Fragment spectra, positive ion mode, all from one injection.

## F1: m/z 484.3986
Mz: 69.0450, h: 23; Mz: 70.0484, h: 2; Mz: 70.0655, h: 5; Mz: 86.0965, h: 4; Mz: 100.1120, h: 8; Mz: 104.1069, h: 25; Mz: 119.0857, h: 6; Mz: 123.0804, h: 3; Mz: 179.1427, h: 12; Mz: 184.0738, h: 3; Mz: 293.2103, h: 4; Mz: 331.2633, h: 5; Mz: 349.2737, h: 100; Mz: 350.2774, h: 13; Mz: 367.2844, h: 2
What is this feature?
Fragments with one fitting formula: 119.0857 C9H11+, 104.1069 C5H14NO+, 100.1120 C6H14N+, 70.0655 C4H8N+, 69.0450 C3H5N2+. Possible markers: 104.1069 (choline). Retention 231 s.

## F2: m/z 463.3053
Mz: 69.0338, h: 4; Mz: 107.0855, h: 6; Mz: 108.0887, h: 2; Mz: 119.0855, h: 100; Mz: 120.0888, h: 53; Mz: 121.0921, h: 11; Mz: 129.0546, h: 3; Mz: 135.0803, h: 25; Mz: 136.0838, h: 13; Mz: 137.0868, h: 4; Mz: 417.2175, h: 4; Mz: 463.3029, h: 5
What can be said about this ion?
Ion formula probably C27H43O6+. A better scan would help confirm this. Estimated probability 0.75. Retention 231 s.
Fragment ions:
- m/z 69.0338 C4H5O+
- m/z 107.0855 C8H11+
- m/z 119.0855 C9H11+
- m/z 135.0803 C9H11O+
- m/z 463.3029 C27H43O6+ precursor

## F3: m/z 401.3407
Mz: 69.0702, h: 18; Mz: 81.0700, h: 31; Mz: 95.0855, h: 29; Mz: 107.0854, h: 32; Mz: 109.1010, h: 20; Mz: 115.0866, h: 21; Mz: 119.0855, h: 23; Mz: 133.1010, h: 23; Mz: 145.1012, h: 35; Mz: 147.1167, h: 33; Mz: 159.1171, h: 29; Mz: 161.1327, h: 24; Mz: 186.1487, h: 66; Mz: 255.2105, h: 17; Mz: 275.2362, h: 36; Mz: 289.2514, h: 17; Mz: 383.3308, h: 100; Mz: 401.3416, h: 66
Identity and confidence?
Tentatively 5beta-cholestane-3alpha,7alpha,12alpha,26-tetrol, CC(CO)CCCC(C)C1CCC2C3C(O)CC4CC(O)CCC4(C)C3CC(O)C12C (C27H48O4, [M+H-2H2O]+). Class: Steroids and steroid derivatives. Estimated probability 0.55. Retention 235 s.
Candidates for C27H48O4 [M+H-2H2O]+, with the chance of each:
- 5beta-cholestane-3alpha,7alpha,12alpha,26-tetrol, CC(CO)CCCC(C)C1CCC2C3C(O)CC4CC(O)CCC4(C)C3CC(O)C12C 0.55
- Cholestane-3,5,6,26-tetrol, CC(CO)CCCC(C)C1CCC2C3CC(O)C4(O)CC(O)CCC4(C)C3CCC12C 0.05
- something else 0.40
Fragment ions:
- m/z 69.0702 C5H9+
- m/z 81.0700 C6H9+
- m/z 95.0855 C7H11+
- m/z 107.0854 C8H11+
- m/z 109.1010 C8H13+
- m/z 119.0855 C9H11+
- m/z 133.1010 C10H13+
- m/z 145.1012 C11H13+
- m/z 147.1167 C11H15+
- m/z 159.1171 C12H15+
- m/z 161.1327 C12H17+
- m/z 255.2105 C19H27+
- m/z 275.2362 C19H31O+
- m/z 289.2514 C20H33O+
- m/z 383.3308 C27H43O+ (H2O lost)
- m/z 401.3416 C27H45O2+ precursor

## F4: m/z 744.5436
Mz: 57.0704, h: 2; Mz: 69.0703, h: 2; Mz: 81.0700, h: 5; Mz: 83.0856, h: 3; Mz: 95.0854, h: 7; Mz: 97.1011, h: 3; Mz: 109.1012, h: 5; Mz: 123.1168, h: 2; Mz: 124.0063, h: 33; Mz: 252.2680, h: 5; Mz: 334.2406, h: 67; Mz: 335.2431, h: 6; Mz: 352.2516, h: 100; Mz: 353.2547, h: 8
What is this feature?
Fragments with one fitting formula: 95.0854 C7H11+. Formula candidates: C41H78NO8S+, score 0.11. Retention 237 s.

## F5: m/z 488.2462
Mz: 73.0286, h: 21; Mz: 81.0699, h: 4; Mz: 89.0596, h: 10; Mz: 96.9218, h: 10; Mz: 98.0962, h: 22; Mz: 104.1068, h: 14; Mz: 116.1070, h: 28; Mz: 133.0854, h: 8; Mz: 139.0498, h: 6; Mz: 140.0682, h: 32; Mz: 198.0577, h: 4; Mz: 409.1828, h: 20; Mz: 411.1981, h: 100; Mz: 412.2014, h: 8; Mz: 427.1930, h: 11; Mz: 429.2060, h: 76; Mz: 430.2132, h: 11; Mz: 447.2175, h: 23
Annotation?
Fragments with one fitting formula: 139.0498 C6H7N2O2+, 116.1070 C6H14NO+, 104.1068 C5H14NO+, 98.0962 C6H12N+, 89.0596 C4H9O2+, 73.0286 C3H5O2+. Retention 238 s.

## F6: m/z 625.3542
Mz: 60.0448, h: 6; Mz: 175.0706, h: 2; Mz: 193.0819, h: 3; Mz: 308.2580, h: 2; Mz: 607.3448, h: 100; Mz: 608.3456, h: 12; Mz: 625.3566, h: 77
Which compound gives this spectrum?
Losses from the precursor: H2O to 607.3448. Fragments with one fitting formula: 60.0448 C2H6NO+. Formula candidates: C28H53N2O13+, score 0.42. Retention 240 s.

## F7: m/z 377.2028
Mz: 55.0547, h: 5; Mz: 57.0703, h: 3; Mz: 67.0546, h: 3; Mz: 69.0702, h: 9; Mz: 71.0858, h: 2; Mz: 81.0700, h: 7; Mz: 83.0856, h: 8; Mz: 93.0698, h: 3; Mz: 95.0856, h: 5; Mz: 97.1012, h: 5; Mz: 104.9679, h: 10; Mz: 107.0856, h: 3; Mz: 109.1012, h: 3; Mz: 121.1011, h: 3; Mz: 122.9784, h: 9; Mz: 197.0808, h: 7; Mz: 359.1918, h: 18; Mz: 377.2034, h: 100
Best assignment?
Losses from the precursor: H2O to 359.1918. Fragments with one fitting formula: 121.1011 C9H13+, 109.1012 C8H13+, 107.0856 C8H11+, 97.1012 C7H13+, 95.0856 C7H11+, 93.0698 C7H9+, 83.0856 C6H11+, 81.0700 C6H9+, 71.0858 C5H11+, 69.0702 C5H9+, 67.0546 C5H7+, 57.0703 C4H9+, 55.0547 C4H7+. Retention 243 s.

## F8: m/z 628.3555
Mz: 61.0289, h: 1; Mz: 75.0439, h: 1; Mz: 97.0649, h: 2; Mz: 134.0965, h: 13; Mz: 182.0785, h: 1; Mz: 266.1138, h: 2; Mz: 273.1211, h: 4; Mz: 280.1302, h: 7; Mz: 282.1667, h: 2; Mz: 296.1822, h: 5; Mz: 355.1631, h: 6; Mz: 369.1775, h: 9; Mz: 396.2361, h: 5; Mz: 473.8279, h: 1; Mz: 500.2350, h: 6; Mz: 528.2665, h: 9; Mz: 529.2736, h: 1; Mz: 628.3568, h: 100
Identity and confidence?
Fragments with one fitting formula: 134.0965 C9H12N+, 97.0649 C6H9O+, 75.0439 C3H7O2+, 61.0289 C2H5O2+. Retention 245 s.

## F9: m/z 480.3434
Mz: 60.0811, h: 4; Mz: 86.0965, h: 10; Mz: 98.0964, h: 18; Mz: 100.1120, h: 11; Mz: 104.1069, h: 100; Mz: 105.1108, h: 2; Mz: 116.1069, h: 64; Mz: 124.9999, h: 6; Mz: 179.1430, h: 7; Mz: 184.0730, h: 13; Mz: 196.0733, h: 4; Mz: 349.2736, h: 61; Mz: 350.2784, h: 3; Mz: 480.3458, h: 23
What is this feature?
Likely the lipid LPC O-16:1 (C24H50NO6P, [M+H]+). Estimated probability 0.76. Retention 247 s.
Fragment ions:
- m/z 60.0811 C3H10N+
- m/z 86.0965 C5H12N+
- m/z 98.0964 C6H12N+
- m/z 100.1120 C6H14N+
- m/z 104.1069 C5H14NO+
- m/z 116.1069 C6H14NO+
- m/z 124.9999 C2H6O4P+
- m/z 179.1430 C12H19O+
- m/z 184.0730 C5H15NO4P+
- m/z 349.2736 C22H37O3+
- m/z 480.3458 C24H51NO6P+ precursor

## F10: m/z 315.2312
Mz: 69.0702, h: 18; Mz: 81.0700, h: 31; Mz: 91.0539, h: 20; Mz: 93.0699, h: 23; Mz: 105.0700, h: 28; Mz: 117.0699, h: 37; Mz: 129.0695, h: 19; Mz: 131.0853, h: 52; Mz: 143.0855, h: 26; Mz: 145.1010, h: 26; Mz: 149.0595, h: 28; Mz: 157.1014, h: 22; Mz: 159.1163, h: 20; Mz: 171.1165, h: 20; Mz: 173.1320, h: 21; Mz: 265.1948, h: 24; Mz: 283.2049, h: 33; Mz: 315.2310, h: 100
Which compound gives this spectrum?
A weak lead: FA 20:5;O methyl ester, C21H32O3, [M+H-H2O]+. Estimated probability 0.83. Retention 249 s.
Fragment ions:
- m/z 69.0702 C5H9+
- m/z 81.0700 C6H9+
- m/z 91.0539 C7H7+
- m/z 93.0699 C7H9+
- m/z 105.0700 C8H9+
- m/z 117.0699 C9H9+
- m/z 129.0695 C10H9+
- m/z 131.0853 C10H11+
- m/z 143.0855 C11H11+
- m/z 145.1010 C11H13+
- m/z 149.0595 C9H9O2+
- m/z 157.1014 C12H13+
- m/z 159.1163 C12H15+
- m/z 171.1165 C13H15+
- m/z 173.1320 C13H17+
- m/z 265.1948 C20H25+ (CH6O2 lost)
- m/z 283.2049 C20H27O+ (CH4O lost)
- m/z 315.2310 C21H31O2+ precursor

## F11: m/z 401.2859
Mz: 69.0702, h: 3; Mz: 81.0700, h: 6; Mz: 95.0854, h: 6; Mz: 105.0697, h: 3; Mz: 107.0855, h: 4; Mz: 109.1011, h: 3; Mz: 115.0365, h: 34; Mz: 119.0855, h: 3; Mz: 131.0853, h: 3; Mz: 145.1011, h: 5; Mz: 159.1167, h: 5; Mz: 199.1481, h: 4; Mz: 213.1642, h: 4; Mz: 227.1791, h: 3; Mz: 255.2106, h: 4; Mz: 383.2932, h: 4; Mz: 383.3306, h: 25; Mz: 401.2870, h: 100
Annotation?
Ion formula probably C20H42NaO6+. This ion alone may not settle the call. Estimated probability 0.55. Retention 252 s.
Fragment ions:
- m/z 69.0702 C5H9+
- m/z 81.0700 C6H9+
- m/z 95.0854 C7H11+
- m/z 105.0697 C8H9+
- m/z 107.0855 C8H11+
- m/z 109.1011 C8H13+
- m/z 115.0365 C3H8NaO3+
- m/z 119.0855 C9H11+
- m/z 131.0853 C10H11+
- m/z 145.1011 C11H13+
- m/z 159.1167 C12H15+
- m/z 199.1481 C15H19+
- m/z 213.1642 C16H21+
- m/z 401.2870 C20H42NaO6+ precursor

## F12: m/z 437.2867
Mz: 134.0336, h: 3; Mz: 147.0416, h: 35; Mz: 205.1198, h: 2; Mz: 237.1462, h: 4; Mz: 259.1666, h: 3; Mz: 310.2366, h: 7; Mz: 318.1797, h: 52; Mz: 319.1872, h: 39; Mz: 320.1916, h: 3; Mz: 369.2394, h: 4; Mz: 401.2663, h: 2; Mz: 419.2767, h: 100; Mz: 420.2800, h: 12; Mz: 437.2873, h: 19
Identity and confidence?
Ion formula probably C23H42NaO6+. Estimated probability 0.51. Retention 257 s.
Fragment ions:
- m/z 147.0416 C7H8NaO2+
- m/z 319.1872 C17H28NaO4+
- m/z 419.2767 C23H40NaO5+ (H2O lost)
- m/z 437.2873 C23H42NaO6+ precursor

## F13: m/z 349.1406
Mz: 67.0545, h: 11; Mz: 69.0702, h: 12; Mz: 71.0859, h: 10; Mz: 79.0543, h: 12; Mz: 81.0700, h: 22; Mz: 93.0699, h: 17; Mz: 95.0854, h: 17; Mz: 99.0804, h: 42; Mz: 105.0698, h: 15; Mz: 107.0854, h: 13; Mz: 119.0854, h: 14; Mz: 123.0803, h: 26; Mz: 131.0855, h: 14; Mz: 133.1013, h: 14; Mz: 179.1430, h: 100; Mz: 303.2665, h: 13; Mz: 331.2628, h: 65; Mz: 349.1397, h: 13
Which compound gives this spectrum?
Fragments with one fitting formula: 133.1013 C10H13+, 131.0855 C10H11+, 123.0803 C8H11O+, 119.0854 C9H11+, 107.0854 C8H11+, 105.0698 C8H9+, 99.0804 C6H11O+, 95.0854 C7H11+, 93.0699 C7H9+, 81.0700 C6H9+, 79.0543 C6H7+, 71.0859 C5H11+, 69.0702 C5H9+, 67.0545 C5H7+. Retention 257 s.

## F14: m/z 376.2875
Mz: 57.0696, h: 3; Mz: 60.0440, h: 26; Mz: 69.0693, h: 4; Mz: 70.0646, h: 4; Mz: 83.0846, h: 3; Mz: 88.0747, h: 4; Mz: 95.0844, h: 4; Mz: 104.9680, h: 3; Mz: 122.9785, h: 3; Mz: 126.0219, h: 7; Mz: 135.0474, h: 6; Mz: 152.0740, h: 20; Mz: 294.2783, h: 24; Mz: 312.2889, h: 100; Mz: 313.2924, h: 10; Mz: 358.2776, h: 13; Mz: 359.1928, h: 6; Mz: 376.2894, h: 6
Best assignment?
Likely formula C20H41NO3S ([M+H]+, ion C20H42NO3S+). Estimated probability 0.84. Retention 260 s.
Fragment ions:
- m/z 60.0440 C2H6NO+
- m/z 69.0693 C5H9+
- m/z 70.0646 C4H8N+
- m/z 126.0219 C2H8NO3S+
- m/z 135.0474 C5H11O2S+
- m/z 152.0740 C5H14NO2S+
- m/z 294.2783 C19H36NO+ (CH6O2S lost)
- m/z 312.2889 C19H38NO2+ (CH4OS lost)
- m/z 358.2776 C20H40NO2S+ (H2O lost)
- m/z 376.2894 C20H42NO3S+ precursor

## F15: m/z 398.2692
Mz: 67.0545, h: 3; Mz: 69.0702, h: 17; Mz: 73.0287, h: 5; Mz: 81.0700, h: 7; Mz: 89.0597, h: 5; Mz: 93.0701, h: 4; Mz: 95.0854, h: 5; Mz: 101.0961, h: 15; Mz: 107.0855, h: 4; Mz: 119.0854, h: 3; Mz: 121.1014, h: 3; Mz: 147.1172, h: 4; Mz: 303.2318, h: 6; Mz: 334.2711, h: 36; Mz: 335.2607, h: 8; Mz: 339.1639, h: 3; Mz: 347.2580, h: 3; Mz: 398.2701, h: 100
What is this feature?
Likely formula C20H41NO3S ([M+Na]+, ion C20H41NNaO3S+). This ion alone may not settle the call. Estimated probability 0.80. Retention 260 s.
Fragment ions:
- m/z 67.0545 C5H7+
- m/z 69.0702 C5H9+
- m/z 73.0287 C3H5O2+
- m/z 81.0700 C6H9+
- m/z 93.0701 C7H9+
- m/z 95.0854 C7H11+
- m/z 101.0961 C6H13O+
- m/z 107.0855 C8H11+
- m/z 119.0854 C9H11+
- m/z 121.1014 C9H13+
- m/z 147.1172 C11H15+
- m/z 334.2711 C19H37NNaO2+ (CH4OS lost)
- m/z 335.2607 C18H39O3S+ (C2H2NNa lost)
- m/z 398.2701 C20H41NNaO3S+ precursor

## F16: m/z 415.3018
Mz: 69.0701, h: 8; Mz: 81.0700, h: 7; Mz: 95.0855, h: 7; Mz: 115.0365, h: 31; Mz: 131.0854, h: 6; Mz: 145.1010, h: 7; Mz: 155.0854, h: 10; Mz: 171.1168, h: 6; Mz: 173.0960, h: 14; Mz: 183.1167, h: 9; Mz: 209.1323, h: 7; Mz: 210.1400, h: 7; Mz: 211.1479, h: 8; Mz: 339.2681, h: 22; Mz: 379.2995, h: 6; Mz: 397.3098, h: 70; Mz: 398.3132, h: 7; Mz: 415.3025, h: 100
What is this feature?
Fragments with one fitting formula: 171.1168 C13H15+, 155.0854 C12H11+, 145.1010 C11H13+, 131.0854 C10H11+, 95.0855 C7H11+, 81.0700 C6H9+, 69.0701 C5H9+. Retention 265 s.

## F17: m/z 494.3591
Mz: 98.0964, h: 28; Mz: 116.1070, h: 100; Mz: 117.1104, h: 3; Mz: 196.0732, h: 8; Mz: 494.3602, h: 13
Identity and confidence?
Ion formula probably C25H53NO6P+. Class: Glycerophospholipids. Estimated probability 0.53. Retention 265 s.
Fragment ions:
- m/z 98.0964 C6H12N+
- m/z 116.1070 C6H14NO+
- m/z 196.0732 C6H15NO4P+
- m/z 494.3602 C25H53NO6P+ precursor

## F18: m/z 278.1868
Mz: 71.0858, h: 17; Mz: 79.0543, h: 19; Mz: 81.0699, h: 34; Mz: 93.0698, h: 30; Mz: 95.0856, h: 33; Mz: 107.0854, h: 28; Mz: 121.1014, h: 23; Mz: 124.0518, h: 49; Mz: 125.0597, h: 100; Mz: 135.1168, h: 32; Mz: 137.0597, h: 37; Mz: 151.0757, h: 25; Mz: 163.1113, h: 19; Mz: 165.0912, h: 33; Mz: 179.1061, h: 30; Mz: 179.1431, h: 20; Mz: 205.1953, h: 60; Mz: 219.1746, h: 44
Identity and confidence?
Fragments with one fitting formula: 151.0757 C9H11O2+, 135.1168 C10H15+, 125.0597 C7H9O2+, 121.1014 C9H13+, 107.0854 C8H11+, 95.0856 C7H11+, 93.0698 C7H9+, 81.0699 C6H9+, 79.0543 C6H7+, 71.0858 C5H11+. Retention 269 s.

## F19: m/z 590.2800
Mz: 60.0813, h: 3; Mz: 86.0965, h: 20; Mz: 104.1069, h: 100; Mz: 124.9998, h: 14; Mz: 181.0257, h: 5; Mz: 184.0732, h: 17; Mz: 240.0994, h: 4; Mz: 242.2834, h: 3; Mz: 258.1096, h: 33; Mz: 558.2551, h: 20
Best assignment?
Losses from the precursor: CH4O to 558.2551. Fragments with one fitting formula: 104.1069 C5H14NO+, 86.0965 C5H12N+. Possible markers: 104.1069 (choline). Retention 271 s.

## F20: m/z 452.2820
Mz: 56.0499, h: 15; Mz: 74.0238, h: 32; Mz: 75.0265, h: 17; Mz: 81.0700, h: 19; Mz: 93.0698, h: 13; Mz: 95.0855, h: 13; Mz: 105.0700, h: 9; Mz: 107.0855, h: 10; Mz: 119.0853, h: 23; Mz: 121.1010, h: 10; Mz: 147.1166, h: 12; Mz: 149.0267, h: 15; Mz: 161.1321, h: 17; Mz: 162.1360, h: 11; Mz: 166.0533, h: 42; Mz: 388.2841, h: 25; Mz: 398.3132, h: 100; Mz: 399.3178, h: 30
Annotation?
Likely formula C25H41NO4S ([M+H]+, ion C25H42NO4S+). Class: Carboxylic acids and derivatives. A better scan would help confirm this. Estimated probability 0.88. Retention 271 s.
Fragment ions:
- m/z 56.0499 C3H6N+
- m/z 74.0238 C2H4NO2+
- m/z 75.0265 C3H7S+
- m/z 81.0700 C6H9+
- m/z 93.0698 C7H9+
- m/z 95.0855 C7H11+
- m/z 105.0700 C8H9+
- m/z 107.0855 C8H11+
- m/z 119.0853 C9H11+
- m/z 121.1010 C9H13+
- m/z 147.1166 C11H15+
- m/z 149.0267 C5H9O3S+
- m/z 161.1321 C12H17+
- m/z 166.0533 C5H12NO3S+
- m/z 388.2841 C24H38NO3+ (CH4OS lost)

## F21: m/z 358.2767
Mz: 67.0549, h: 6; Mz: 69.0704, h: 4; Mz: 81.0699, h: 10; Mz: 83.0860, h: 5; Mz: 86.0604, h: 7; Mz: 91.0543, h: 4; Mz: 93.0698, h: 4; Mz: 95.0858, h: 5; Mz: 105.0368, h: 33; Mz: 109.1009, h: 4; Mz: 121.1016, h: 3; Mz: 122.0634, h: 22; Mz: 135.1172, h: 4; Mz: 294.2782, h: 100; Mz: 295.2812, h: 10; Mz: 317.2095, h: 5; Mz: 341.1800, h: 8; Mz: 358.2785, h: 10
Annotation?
Ion formula probably C20H40NO2S+. Estimated probability 0.64. Retention 271 s.
Candidates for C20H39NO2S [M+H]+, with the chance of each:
- CCCCCCC=CCCCCCCCC(=O)NCCCS(C)=O (in silico) 0.12
- something else 0.88
Fragment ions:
- m/z 67.0549 C5H7+
- m/z 69.0704 C5H9+
- m/z 81.0699 C6H9+
- m/z 83.0860 C6H11+
- m/z 86.0604 C4H8NO+
- m/z 91.0543 C7H7+
- m/z 95.0858 C7H11+
- m/z 105.0368 C4H9OS+
- m/z 122.0634 C4H12NOS+
- m/z 135.1172 C10H15+
- m/z 294.2782 C19H36NO+ (CH4OS lost)
- m/z 358.2785 C20H40NO2S+ precursor

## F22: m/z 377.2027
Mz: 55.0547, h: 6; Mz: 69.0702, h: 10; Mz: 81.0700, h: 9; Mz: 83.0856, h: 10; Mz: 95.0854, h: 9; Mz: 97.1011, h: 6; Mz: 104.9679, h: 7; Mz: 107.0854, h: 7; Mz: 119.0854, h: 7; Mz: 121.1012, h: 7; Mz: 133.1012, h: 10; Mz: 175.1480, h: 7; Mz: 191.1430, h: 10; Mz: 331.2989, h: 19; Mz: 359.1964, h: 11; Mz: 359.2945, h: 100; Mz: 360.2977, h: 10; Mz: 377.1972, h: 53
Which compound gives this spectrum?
Fragments with one fitting formula: 133.1012 C10H13+, 121.1012 C9H13+, 119.0854 C9H11+, 107.0854 C8H11+, 97.1011 C7H13+, 95.0854 C7H11+, 83.0856 C6H11+, 81.0700 C6H9+, 69.0702 C5H9+, 55.0547 C4H7+. Retention 276 s.

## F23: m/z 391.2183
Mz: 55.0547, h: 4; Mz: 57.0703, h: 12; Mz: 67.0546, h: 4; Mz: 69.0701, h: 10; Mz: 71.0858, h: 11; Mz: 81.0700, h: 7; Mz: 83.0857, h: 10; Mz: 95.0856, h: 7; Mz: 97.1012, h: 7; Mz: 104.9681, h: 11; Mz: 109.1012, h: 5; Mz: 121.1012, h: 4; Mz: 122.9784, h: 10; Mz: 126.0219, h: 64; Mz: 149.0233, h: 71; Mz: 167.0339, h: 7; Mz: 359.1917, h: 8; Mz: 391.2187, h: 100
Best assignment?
Losses from the precursor: CH4O to 359.1917. Fragments with one fitting formula: 121.1012 C9H13+, 109.1012 C8H13+, 97.1012 C7H13+, 95.0856 C7H11+, 83.0857 C6H11+, 81.0700 C6H9+, 71.0858 C5H11+, 69.0701 C5H9+, 67.0546 C5H7+, 57.0703 C4H9+, 55.0547 C4H7+. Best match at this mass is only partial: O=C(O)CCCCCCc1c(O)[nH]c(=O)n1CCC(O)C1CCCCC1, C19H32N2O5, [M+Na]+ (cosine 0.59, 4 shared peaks). Retention 284 s.

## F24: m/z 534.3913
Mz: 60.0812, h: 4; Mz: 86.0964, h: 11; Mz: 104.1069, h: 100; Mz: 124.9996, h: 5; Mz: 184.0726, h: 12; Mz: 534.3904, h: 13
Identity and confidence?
Likely the lipid LPC O-20:2 (C28H56NO6P, [M+H]+). Estimated probability 0.85. Retention 284 s.
Fragment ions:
- m/z 60.0812 C3H10N+
- m/z 86.0964 C5H12N+
- m/z 104.1069 C5H14NO+
- m/z 124.9996 C2H6O4P+
- m/z 184.0726 C5H15NO4P+
- m/z 534.3904 C28H57NO6P+ precursor

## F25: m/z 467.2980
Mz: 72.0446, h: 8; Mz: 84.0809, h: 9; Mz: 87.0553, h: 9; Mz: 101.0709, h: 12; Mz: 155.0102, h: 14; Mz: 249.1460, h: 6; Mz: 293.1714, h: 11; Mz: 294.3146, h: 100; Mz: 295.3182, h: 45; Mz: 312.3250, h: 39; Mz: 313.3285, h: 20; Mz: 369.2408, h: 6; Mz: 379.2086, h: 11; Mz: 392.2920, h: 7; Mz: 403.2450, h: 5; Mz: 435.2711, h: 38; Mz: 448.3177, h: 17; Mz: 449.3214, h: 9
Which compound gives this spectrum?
Losses from the precursor: CH4O to 435.2711. Fragments with one fitting formula: 101.0709 C4H9N2O+, 87.0553 C3H7N2O+, 84.0809 C5H10N+, 72.0446 C3H6NO+. Retention 290 s.

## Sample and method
Source given for the study: environmental samples
Mass spectrometer: Q Exactive
Study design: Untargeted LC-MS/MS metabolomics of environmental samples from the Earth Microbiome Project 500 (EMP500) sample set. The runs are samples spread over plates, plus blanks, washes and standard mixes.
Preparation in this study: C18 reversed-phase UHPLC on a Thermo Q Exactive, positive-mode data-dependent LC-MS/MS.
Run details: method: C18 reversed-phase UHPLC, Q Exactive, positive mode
Study: EMP 500 Metabolomics
Keywords: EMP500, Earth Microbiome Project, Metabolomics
